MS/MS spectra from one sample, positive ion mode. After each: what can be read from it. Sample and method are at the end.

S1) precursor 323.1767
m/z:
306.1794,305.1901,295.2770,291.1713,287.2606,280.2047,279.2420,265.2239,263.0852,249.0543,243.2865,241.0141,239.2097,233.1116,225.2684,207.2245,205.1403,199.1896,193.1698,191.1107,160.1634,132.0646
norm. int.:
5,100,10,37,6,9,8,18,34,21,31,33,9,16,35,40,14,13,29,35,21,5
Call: Ion formula probably C20H23N2O2+. This scan alone may not settle the call. Some main peaks are unassigned, so the spectrum may be mixed. RT 3.0 min.

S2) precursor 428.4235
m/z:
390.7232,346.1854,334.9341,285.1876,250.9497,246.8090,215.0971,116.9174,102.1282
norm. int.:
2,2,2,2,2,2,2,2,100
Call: Ranked ion formulas (unconfirmed): C25H54N3O2+, score 0.09. Low-mass fragments fit 102.1282 C6H16N+. RT 7.2 min.

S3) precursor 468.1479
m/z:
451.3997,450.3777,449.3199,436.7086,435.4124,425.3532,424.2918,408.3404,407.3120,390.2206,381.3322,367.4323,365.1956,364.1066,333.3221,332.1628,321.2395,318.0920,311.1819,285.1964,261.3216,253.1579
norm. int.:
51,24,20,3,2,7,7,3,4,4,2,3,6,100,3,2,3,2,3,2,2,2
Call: Ion formula probably C22H28Cl2N3O4+. RT 8.2 min.

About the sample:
Source: Homo sapiens
MS platform: LTQ Orbitrap Velos
Study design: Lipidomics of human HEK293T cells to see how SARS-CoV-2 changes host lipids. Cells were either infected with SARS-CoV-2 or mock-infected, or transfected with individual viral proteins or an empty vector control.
Sample: strain: HEK293T; time: 48 h; material: cells; treatment: GFP plasmid
Project: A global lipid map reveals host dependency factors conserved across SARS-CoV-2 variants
